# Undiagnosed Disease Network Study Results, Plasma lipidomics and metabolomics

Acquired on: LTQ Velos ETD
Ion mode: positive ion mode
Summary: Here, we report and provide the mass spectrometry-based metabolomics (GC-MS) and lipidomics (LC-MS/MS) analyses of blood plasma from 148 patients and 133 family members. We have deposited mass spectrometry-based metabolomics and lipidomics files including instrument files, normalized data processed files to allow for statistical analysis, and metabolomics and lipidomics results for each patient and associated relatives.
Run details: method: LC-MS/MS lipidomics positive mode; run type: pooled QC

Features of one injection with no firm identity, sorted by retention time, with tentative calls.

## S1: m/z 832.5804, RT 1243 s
146.982 39 C2H5NaO4P+
341.305 8 C21H41O3+
489.237 4 C25H39NaO6P+
627.534 14 C41H71O4+
649.516 100
773.507 17 C43H75NaO8P+ (loss of C3H9N)
832.583 4 precursor
A weak lead: PC 38:4, C46H84NO8P, [M+Na]+. Estimated probability 0.50.

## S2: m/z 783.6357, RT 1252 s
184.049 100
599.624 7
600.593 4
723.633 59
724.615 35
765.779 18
Ion formula probably C45H88N2O6P+. A better scan would help confirm this.

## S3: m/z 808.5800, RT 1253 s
146.982 56 C2H5NaO4P+
184.073 2
465.238 3
603.535 31 C39H71O4+
625.516 100
749.509 65 C41H75NaO8P+ (loss of C3H9N)
808.583 40 precursor
Ion formula probably C44H84NNaO8P+. Estimated probability 0.64.

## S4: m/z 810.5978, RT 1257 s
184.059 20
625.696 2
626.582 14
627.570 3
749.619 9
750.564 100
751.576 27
Ion formula probably C46H85NO8P+. Some main peaks are unassigned, so the spectrum may be mixed.

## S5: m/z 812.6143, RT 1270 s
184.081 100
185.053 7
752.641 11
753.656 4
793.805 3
Ion formula probably C46H87NO8P+. A better scan would help confirm this.

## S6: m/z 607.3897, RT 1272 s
383.140 3
439.203 24 C26H32O4P+
495.266 100 C30H40O4P+
551.329 26 C34H48O4P+ (loss of C4H8)
607.392 2 precursor
C38H56O4P+; most likely C38H55O4P as [M+H]+. No structure assigned. Estimated probability 0.88.
Ranked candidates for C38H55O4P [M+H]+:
- 0.16 CC(C)(C)c1ccc(OP(=O)(Oc2ccc(C(C)(C)C)cc2C(C)(C)C)Oc2ccc(C(C)(C)C)cc2C(C)(C)C)cc1 (in silico)
- 0.04 (2-tert-butylphenyl) bis(2,4-ditert-butylphenyl) phosphate, CC(C)(C)c1ccc(OP(=O)(Oc2ccccc2C(C)(C)C)Oc2ccc(C(C)(C)C)cc2C(C)(C)C)c(C(C)(C)C)c1
- 0.80 something else

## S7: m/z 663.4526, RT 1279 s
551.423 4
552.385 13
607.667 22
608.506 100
The ion is C42H64O4P+. A better scan would help confirm this. Some main peaks are unassigned, so the spectrum may be mixed.

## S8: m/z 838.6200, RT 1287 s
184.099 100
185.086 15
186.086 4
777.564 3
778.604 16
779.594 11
Ion formula probably C48H87NO8P+. The selected precursor is its M+2 isotope peak.

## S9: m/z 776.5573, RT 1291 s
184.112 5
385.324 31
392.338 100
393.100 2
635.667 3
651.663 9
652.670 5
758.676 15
The ion is C45H79NO7P+. A better scan would help confirm this.

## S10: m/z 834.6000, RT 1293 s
146.982 41 C2H5NaO4P+
184.073 4
491.254 3
629.550 23 C41H73O4+
651.532 100
775.524 45 C43H77NaO8P+ (loss of C3H9N)
834.599 23 precursor
Ion formula probably C46H86NNaO8P+. Estimated probability 0.59.

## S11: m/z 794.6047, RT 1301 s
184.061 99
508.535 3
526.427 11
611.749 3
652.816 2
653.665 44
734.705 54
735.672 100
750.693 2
Ion formula probably C46H85NO7P+. Some main peaks are unassigned, so the spectrum may be mixed.

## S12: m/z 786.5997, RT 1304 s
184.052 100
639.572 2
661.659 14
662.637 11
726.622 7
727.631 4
Ion formula probably C44H85NO8P+. Estimated probability 0.87.

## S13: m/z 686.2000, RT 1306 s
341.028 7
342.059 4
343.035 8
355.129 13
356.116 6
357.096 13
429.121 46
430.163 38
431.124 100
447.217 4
Reads as siloxane background ion. A better scan would help confirm this. Estimated probability 0.93.

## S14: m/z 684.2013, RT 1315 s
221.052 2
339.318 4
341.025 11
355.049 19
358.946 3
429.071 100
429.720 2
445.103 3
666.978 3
Reads as siloxane background ion. A better scan would help confirm this. Estimated probability 0.93.

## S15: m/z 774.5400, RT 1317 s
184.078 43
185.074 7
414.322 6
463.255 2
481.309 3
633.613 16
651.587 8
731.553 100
Ion formula probably C43H78NNaO7P+. A better scan would help confirm this. Some main peaks are unassigned, so the spectrum may be mixed.

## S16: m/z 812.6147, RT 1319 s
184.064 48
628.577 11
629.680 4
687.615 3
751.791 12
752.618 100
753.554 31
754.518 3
Ion formula probably C46H87NO8P+. A better scan would help confirm this.

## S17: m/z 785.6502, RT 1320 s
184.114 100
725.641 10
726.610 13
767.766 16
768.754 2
Ion formula probably C45H90N2O6P+.

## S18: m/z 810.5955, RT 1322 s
146.982 100 C2H5NaO4P+
184.073 71
467.254 5 C23H41NaO6P+
605.551 46 C39H73O4+
606.555 12
627.532 70
628.537 19
751.524 23 C41H77NaO8P+ (loss of C3H9N)
752.530 7
810.599 9 precursor
Ion formula probably C44H86NNaO8P+. A better scan would help confirm this. Estimated probability 0.87.

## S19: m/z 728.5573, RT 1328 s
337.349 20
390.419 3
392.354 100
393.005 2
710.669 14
Ion formula probably C41H79NO7P+.

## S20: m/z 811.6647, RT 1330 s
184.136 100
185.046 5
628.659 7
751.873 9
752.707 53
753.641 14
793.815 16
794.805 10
The ion is C47H92N2O6P+. A better scan would help confirm this. Some main peaks are unassigned, so the spectrum may be mixed.

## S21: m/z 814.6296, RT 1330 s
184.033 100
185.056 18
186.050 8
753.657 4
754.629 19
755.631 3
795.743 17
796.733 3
Ion formula probably C46H89NO8P+.

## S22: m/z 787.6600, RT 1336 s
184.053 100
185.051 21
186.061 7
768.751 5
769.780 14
Ion formula probably C45H90N2O6P+. The selected precursor is its M+2 isotope peak.

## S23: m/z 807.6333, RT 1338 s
146.982 11 C2H5NaO4P+
584.577 2
602.587 2
624.568 100 C40H75NNaO2+
625.573 6
748.561 37 C42H80NNaO6P+ (loss of C3H9N)
749.569 2
807.635 4 precursor
A weak lead: SM 40:2;O2, C45H89N2O6P, [M+Na]+. Estimated probability 0.51.

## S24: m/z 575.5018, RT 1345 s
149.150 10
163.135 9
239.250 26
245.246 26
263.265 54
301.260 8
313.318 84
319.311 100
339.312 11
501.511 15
Ion formula probably C37H67O4+. A better scan would help confirm this.

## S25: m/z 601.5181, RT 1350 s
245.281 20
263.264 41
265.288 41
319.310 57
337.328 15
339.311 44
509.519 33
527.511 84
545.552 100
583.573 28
Ion formula probably C39H69O4+. A better scan would help confirm this.

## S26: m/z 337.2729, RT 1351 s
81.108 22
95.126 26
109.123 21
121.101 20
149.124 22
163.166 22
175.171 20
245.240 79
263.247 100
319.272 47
Ion formula probably C21H37O3+. Some main peaks are unassigned, so the spectrum may be mixed.

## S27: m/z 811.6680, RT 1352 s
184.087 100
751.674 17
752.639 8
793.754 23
Ion formula probably C47H92N2O6P+. A better scan would help confirm this.

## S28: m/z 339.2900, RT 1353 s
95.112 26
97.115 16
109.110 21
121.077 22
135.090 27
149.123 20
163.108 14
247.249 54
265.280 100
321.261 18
Ion formula probably C21H39O3+. A better scan would help confirm this.

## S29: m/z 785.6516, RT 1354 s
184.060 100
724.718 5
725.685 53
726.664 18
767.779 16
Ion formula probably C45H90N2O6P+. A better scan would help confirm this.

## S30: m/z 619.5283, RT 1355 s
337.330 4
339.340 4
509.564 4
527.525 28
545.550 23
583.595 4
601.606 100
Reads as inorganic or metal-containing ion. Estimated probability 0.80.

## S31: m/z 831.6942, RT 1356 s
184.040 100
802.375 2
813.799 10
Ion formula probably C47H96N2O7P+. Another ion of the same compound would help confirm this. Estimated probability 0.67.

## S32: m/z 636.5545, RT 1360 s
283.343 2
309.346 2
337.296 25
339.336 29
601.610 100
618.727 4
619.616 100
Reads as inorganic or metal-containing ion. Estimated probability 0.80.

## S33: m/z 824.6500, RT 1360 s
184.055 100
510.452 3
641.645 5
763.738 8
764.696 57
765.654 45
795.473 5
Ion formula probably C48H91NO7P+. A better scan would help confirm this. Some main peaks are unassigned, so the spectrum may be mixed.

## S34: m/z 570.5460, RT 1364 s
95.085 23 C7H11+
97.101 6 C7H13+
109.101 15 C8H13+
121.101 11 C9H13+
123.117 8 C9H15+
135.117 11 C10H15+
225.221 14 C15H29O+
254.286 7
272.296 15
570.547 100 precursor
Ion formula probably C35H72NO4+. A better scan would help confirm this. Estimated probability 0.71.
